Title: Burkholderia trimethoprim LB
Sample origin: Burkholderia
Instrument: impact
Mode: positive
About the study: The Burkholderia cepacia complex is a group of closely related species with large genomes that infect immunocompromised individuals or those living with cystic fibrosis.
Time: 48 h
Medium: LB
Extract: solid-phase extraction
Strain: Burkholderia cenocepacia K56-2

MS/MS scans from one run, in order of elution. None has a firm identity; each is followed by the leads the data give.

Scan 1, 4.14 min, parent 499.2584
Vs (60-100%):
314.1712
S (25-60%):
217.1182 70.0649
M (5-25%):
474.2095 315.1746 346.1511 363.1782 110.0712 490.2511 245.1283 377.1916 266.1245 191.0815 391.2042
By mass alone: 70.0649 C4H8N+. Commonly read as 70.0649 (proline immonium), though other structures fit. Formula: undetermined. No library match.

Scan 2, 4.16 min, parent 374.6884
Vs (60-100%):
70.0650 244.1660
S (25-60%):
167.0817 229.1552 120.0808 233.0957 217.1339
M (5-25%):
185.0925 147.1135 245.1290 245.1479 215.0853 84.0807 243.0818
By mass alone: 84.0807 C5H10N+, 70.0650 C4H8N+. Commonly read as 70.0650 (proline immonium), though other structures fit. Formula: undetermined. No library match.

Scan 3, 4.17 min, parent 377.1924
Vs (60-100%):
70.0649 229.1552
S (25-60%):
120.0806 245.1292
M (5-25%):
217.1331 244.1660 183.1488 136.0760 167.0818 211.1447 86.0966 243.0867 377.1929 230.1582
Ion formula probably C16H29N2O8+. This spectrum alone may not be enough to confirm it. Confidence 0.58.
Peak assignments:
- 70.0649: C4H8N+
- 86.0966: C5H12N+
- 136.0760: C8H10NO+
- 167.0818: C8H11N2O2+
- 211.1447: C11H19N2O2+ (loss of C5H10O6)
- 217.1331: C13H17N2O+ (loss of C3H12O7)
- 229.1552: C11H21N2O3+ (loss of C5H8O5)
- 243.0867: C11H15O6+ (loss of C5H14N2O2)
- 245.1292: C14H17N2O2+ (loss of C2H12O6)
- 377.1929: C16H29N2O8+ (precursor)

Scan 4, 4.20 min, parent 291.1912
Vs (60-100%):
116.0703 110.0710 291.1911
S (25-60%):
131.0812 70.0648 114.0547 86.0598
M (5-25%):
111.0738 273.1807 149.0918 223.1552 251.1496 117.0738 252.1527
Ion formula probably C13H27N2O5+. Confidence 0.56.
Peak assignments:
- 70.0648: C4H8N+
- 86.0598: C4H8NO+
- 114.0547: C5H8NO2+ (loss of C8H19NO3)
- 116.0703: C5H10NO2+ (loss of C8H17NO3)
- 131.0812: C5H11N2O2+ (loss of C8H16O3)
- 149.0918: C5H13N2O3+ (loss of C8H14O2)
- 273.1807: C13H25N2O4+ (loss of H2O)
- 291.1911: C13H27N2O5+ (precursor)

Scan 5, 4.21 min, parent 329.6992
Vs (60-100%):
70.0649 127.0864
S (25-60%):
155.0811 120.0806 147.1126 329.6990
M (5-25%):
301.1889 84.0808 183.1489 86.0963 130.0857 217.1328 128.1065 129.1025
By mass alone: 129.1025 C6H13N2O+, 86.0963 C5H12N+, 84.0808 C5H10N+, 70.0649 C4H8N+. Commonly read as 86.0963 (leucine or isoleucine immonium), 84.0808 (lysine or pipecolate immonium), 70.0649 (proline immonium), though other structures fit. Formula: undetermined. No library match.

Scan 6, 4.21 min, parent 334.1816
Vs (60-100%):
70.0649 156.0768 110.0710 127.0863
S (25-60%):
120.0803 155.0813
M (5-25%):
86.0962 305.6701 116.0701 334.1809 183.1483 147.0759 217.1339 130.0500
By mass alone: 130.0500 C5H8NO3+, 116.0701 C5H10NO2+, 86.0962 C5H12N+, 70.0649 C4H8N+. Commonly read as 86.0962 (leucine or isoleucine immonium), 70.0649 (proline immonium), though other structures fit. Formula: undetermined. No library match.

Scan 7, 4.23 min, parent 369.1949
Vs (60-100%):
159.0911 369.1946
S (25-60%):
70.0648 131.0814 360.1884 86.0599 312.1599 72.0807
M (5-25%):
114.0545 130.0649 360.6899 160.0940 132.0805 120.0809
By mass alone: 159.0911 C10H11N2+, 132.0805 C9H10N+, 131.0814 C5H11N2O2+, 130.0649 C9H8N+, 114.0545 C5H8NO2+, 86.0599 C4H8NO+, 72.0807 C4H10N+, 70.0648 C4H8N+. Commonly read as 159.0911 (tryptophan immonium), 130.0649 (indole methylene), 70.0648 (proline immonium), though other structures fit. Formula: undetermined. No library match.

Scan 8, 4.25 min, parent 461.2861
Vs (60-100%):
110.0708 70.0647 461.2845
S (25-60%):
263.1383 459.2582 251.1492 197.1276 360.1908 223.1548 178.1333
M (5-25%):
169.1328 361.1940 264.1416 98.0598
Ion formula probably C23H37N6O4+. Confidence 0.57.
Peak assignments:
- 70.0647: C4H8N+
- 98.0598: C5H8NO+
- 110.0708: C5H8N3+
- 169.1328: C9H17N2O+
- 178.1333: C10H16N3+
- 197.1276: C10H17N2O2+
- 223.1548: C11H19N4O+
- 251.1492: C12H19N4O2+
- 263.1383: C14H19N2O3+ (loss of C9H18N4O)
- 360.1908: C19H26N3O4+ (loss of C4H11N3)
- 461.2845: C23H37N6O4+ (precursor)

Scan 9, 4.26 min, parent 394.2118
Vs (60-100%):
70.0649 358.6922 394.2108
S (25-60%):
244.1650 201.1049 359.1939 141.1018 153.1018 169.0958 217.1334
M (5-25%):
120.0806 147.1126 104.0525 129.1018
By mass alone: 147.1126 C6H15N2O2+, 70.0649 C4H8N+. Commonly read as 70.0649 (proline immonium), though other structures fit. Formula: undetermined. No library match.

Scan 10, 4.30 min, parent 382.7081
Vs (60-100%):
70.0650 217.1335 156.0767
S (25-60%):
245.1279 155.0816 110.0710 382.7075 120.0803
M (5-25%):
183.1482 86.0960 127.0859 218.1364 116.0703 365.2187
By mass alone: 116.0703 C5H10NO2+, 86.0960 C5H12N+, 70.0650 C4H8N+. Commonly read as 86.0960 (leucine or isoleucine immonium), 70.0650 (proline immonium), though other structures fit. Formula: undetermined. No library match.

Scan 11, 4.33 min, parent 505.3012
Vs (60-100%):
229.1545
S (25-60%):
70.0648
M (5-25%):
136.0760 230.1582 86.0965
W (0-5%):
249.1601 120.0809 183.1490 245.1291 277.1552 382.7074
[M+H]+ of C26H40N4O6; a weak lead is CCC(C)C(NC(=O)C1CCCN1C(=O)C(NC(=O)C(N)Cc1ccc(O)cc1)C(C)CC)C(=O)O or something close to it. Confidence 0.53.
Peak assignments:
- 70.0648: C4H8N+
- 86.0965: C5H12N+
- 136.0760: C8H10NO+
- 229.1545: C11H21N2O3+
- 249.1601: C14H21N2O2+

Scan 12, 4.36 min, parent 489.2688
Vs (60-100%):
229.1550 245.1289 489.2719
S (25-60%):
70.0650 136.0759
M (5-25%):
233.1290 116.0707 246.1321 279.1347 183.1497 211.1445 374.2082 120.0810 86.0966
[M+H]+ of C25H36N4O6; a weak lead is CC(C)CC(N)C(=O)N1CCCC1C(=O)NC(Cc1ccc(O)cc1)C(=O)N1CCCC1C(=O)O or something close to it. Class: Polypeptides. Confidence 0.52.
Possible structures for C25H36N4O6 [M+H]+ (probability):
- CC(C)CC(N)C(=O)N1CCCC1C(=O)NC(Cc1ccc(O)cc1)C(=O)N1CCCC1C(=O)O, p=0.11
- other, p=0.89
Peak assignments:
- 70.0650: C4H8N+
- 86.0966: C5H12N+
- 116.0707: C5H10NO2+
- 136.0759: C8H10NO+
- 211.1445: C11H19N2O2+
- 229.1550: C11H21N2O3+
- 233.1290: C13H17N2O2+
- 245.1289: C14H17N2O2+
- 279.1347: C14H19N2O4+
- 489.2719: C25H37N4O6+ (precursor)

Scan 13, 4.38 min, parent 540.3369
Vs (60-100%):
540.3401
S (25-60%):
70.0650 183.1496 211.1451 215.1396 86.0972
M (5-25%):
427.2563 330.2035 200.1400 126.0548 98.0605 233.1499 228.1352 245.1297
[M+H]+ of C26H45N5O7; a weak lead is CCC(C)C(N)C(=O)N1CCCC1C(=O)N1CCCC1C(=O)NC(CC(C)C)C(=O)NC(C(=O)O)C(C)O or something close to it. Confidence 0.52.
Possible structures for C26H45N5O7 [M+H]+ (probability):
- CCC(C)C(N)C(=O)N1CCCC1C(=O)N1CCCC1C(=O)NC(CC(C)C)C(=O)NC(C(=O)O)C(C)O, p=0.28
- CCC(C)C(N)C(=O)N1CCCC1C(=O)N1CCCC1C(=O)NC(C(=O)NC(C(=O)O)C(C)O)C(C)CC (in silico), p=0.03
- CC(C)CC(N)C(=O)N1CCCC1C(=O)N1CCCC1C(=O)NC(CC(C)C)C(=O)NC(C(=O)O)C(C)O (in silico), p=0.03
- other, p=0.66
Peak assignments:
- 70.0650: C4H8N+
- 86.0972: C5H12N+
- 98.0605: C5H8NO+
- 126.0548: C6H8NO2+
- 200.1400: C9H18N3O2+
- 211.1451: C11H19N2O2+
- 215.1396: C10H19N2O3+
- 233.1499: C10H21N2O4+
- 540.3401: C26H46N5O7+ (precursor)

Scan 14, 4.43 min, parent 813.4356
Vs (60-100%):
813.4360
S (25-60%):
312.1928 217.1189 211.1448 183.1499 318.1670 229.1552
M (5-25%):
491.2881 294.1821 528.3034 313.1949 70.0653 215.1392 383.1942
Ion formula probably C36H61N8O13+. Confidence 0.63.
Peak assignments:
- 70.0653: C4H8N+
- 211.1448: C11H19N2O2+
- 215.1392: C10H19N2O3+
- 229.1552: C11H21N2O3+
- 491.2881: C25H39N4O6+
- 813.4360: C36H61N8O13+ (precursor)

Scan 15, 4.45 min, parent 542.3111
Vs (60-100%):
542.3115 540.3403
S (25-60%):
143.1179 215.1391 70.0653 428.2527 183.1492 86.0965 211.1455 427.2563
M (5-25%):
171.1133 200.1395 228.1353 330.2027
By mass alone: 143.1179 C7H15N2O+, 86.0965 C5H12N+, 70.0653 C4H8N+. Commonly read as 86.0965 (leucine or isoleucine immonium), 70.0653 (proline immonium), though other structures fit. Formula: undetermined. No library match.

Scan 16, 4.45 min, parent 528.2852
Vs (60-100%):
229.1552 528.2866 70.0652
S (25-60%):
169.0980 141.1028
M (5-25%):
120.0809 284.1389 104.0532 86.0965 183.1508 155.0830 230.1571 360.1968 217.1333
C24H42N5O6S+; most likely C24H41N5O6S as [M+H]+. No structure assigned. Confidence 0.80.
Peak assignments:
- 70.0652: C4H8N+
- 86.0965: C5H12N+
- 104.0532: C4H10NS+
- 141.1028: C7H13N2O+
- 217.1333: C13H17N2O+
- 229.1552: C11H21N2O3+
- 528.2866: C24H42N5O6S+ (precursor)

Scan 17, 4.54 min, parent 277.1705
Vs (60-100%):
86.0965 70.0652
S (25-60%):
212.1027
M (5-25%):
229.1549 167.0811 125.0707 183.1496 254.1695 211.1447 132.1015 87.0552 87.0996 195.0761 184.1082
By mass alone: 87.0552 C3H7N2O+, 86.0965 C5H12N+, 70.0652 C4H8N+. Commonly read as 86.0965 (leucine or isoleucine immonium), 70.0652 (proline immonium), though other structures fit. Formula: undetermined. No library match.

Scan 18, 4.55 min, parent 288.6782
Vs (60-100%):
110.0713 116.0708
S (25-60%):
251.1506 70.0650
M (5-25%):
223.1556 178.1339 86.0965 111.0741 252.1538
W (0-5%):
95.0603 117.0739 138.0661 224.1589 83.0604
By mass alone: 86.0965 C5H12N+, 70.0650 C4H8N+. Commonly read as 86.0965 (leucine or isoleucine immonium), 70.0650 (proline immonium), though other structures fit. Formula: undetermined. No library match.

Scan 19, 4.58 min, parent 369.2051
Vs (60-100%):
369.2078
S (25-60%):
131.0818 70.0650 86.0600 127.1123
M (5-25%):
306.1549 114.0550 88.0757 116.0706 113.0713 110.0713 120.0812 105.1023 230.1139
By mass alone: 127.1123 C8H15O+, 116.0706 C5H10NO2+, 114.0550 C5H8NO2+, 113.0713 C5H9N2O+, 105.1023 C4H13N2O+, 88.0757 C4H10NO+, 86.0600 C4H8NO+, 70.0650 C4H8N+. Commonly read as 70.0650 (proline immonium), though other structures fit. Formula: undetermined. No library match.

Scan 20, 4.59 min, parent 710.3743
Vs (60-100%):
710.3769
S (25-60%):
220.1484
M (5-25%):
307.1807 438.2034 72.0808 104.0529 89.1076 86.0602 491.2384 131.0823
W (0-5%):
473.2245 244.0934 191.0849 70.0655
C29H56N7O11S+; most likely C29H55N7O11S as [M+H]+. No structure assigned. Confidence 0.76.
Peak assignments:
- 70.0655: C4H8N+
- 72.0808: C4H10N+
- 86.0602: C4H8NO+
- 89.1076: C4H13N2+
- 104.0529: C4H10NS+
- 220.1484: C9H22N3OS+
- 438.2034: C16H32N5O7S+
- 710.3769: C29H56N7O11S+ (precursor)

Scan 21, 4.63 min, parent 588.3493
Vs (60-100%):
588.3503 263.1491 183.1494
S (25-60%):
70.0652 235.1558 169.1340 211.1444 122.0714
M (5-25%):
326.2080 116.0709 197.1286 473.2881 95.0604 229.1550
C29H46N7O6+; most likely C29H45N7O6 as [M+H]+. No structure assigned. Confidence 0.72.
Peak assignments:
- 70.0652: C4H8N+
- 95.0604: C5H7N2+
- 116.0709: C5H10NO2+
- 122.0714: C6H8N3+
- 169.1340: C9H17N2O+
- 197.1286: C10H17N2O2+
- 211.1444: C11H19N2O2+
- 229.1550: C11H21N2O3+
- 235.1558: C12H19N4O+
- 588.3503: C29H46N7O6+ (precursor)

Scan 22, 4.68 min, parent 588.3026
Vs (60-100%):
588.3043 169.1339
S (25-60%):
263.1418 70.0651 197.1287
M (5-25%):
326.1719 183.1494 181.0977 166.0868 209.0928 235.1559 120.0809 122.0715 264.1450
[M+H]+ of C29H41N5O8; a weak lead is CC(C)C(NC(=O)C1CCCN1)C(=O)NC(CCC(=O)O)C(=O)N1CCCC1C(=O)NC(Cc1ccccc1)C(=O)O or something close to it. Confidence 0.52.
Possible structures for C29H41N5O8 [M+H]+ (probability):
- CC(C)C(NC(=O)C1CCCN1)C(=O)NC(CCC(=O)O)C(=O)N1CCCC1C(=O)NC(Cc1ccccc1)C(=O)O, p=0.32
- other, p=0.68
Peak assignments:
- 70.0651: C4H8N+
- 122.0715: C6H8N3+
- 166.0868: C9H12NO2+
- 169.1339: C9H17N2O+
- 181.0977: C9H13N2O2+
- 197.1287: C10H17N2O2+
- 209.0928: C10H13N2O3+
- 235.1559: C12H19N4O+
- 263.1418: C19H19O+
- 588.3043: C29H42N5O8+ (precursor)

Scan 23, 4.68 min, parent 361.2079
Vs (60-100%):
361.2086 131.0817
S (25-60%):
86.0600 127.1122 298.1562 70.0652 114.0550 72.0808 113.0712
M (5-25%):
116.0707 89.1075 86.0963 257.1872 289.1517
By mass alone: 127.1122 C8H15O+, 116.0707 C5H10NO2+, 114.0550 C5H8NO2+, 113.0712 C5H9N2O+, 89.1075 C4H13N2+, 86.0963 C5H12N+, 86.0600 C4H8NO+, 72.0808 C4H10N+, 70.0652 C4H8N+. Commonly read as 86.0963 (leucine or isoleucine immonium), 70.0652 (proline immonium), though other structures fit. Formula: undetermined. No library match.

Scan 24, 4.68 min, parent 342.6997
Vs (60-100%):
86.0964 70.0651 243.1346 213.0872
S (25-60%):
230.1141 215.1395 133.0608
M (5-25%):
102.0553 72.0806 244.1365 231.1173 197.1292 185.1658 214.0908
By mass alone: 102.0553 C4H8NO2+, 86.0964 C5H12N+, 72.0806 C4H10N+, 70.0651 C4H8N+. Commonly read as 86.0964 (leucine or isoleucine immonium), 70.0651 (proline immonium), though other structures fit. Formula: undetermined. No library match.

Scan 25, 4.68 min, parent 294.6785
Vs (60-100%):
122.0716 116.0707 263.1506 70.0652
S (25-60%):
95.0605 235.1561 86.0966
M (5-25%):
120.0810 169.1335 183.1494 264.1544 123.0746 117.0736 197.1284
By mass alone: 86.0966 C5H12N+, 70.0652 C4H8N+. Commonly read as 86.0966 (leucine or isoleucine immonium), 70.0652 (proline immonium), though other structures fit. Formula: undetermined. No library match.

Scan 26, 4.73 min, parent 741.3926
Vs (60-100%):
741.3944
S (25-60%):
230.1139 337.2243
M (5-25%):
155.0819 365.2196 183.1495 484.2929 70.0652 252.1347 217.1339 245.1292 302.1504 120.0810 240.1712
C36H53N8O9+; most likely C36H52N8O9 as [M+H]+. No structure assigned. Confidence 0.88.
Possible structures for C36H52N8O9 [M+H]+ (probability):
- CCC(C)C(NC(=O)C1CCCN1C(=O)CNC(=O)C1CCCN1C(=O)C(N)Cc1ccccc1)C(=O)N1CCCC1C(=O)NC(CC(N)=O)C(=O)O, p=0.47
- other, p=0.53
Peak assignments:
- 70.0652: C4H8N+
- 155.0819: C7H11N2O2+
- 217.1339: C13H17N2O+
- 240.1712: C12H22N3O2+
- 245.1292: C14H17N2O2+
- 252.1347: C12H18N3O3+
- 302.1504: C16H20N3O3+
- 741.3944: C36H53N8O9+ (precursor)

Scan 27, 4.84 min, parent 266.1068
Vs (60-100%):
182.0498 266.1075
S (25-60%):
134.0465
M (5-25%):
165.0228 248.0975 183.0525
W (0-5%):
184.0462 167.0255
[M+H]+ of C11H15N5OS, probably CSc1nc(NCC=C(C)CO)c2[nH]cnc2n1. Class: Imidazopyrimidines. Confidence 0.73.
Possible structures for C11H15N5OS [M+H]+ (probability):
- CSc1nc(NCC=C(C)CO)c2[nH]cnc2n1, p=0.73
- other, p=0.27
Peak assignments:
- 134.0465: C5H4N5+ (loss of C6H12OS)
- 165.0228: C6H5N4S+ from *c1nc(SC)nc2nc[nH]c12
- 182.0498: C6H8N5S+ from *Nc1nc(SC)nc2nc[nH]c12
- 248.0975: C11H14N5S+ (loss of H2O)
- 266.1075: C11H16N5OS+ (precursor)

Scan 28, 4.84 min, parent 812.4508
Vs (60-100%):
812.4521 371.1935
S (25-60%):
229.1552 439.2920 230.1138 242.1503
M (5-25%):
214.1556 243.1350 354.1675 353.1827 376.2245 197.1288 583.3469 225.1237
Formula: undetermined. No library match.

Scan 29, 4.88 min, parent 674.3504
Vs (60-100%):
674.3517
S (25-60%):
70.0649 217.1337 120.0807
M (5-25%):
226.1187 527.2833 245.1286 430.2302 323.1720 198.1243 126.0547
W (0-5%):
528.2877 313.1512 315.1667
Likely CC(C)C(NC(=O)C(CO)NC(=O)C(CCC(N)=O)NC(=O)C1CCCN1C(=O)C1CCCN1C(=O)C(N)Cc1ccccc1)C(=O)O or a close isomer (C32H47N7O9, [M+H]+). Confidence 0.77.
Possible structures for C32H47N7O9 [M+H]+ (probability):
- CC(C)C(NC(=O)C(CO)NC(=O)C(CCC(N)=O)NC(=O)C1CCCN1C(=O)C1CCCN1C(=O)C(N)Cc1ccccc1)C(=O)O, p=0.77
- other, p=0.23
Peak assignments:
- 70.0649: C4H8N+
- 126.0547: C6H8NO2+
- 198.1243: C9H16N3O2+
- 217.1337: C13H17N2O+
- 226.1187: C10H16N3O3+
- 245.1286: C14H17N2O2+
- 313.1512: C13H21N4O5+
- 315.1667: C13H23N4O5+
- 323.1720: C15H23N4O4+
- 430.2302: C18H32N5O7+
- 674.3517: C32H48N7O9+ (precursor)
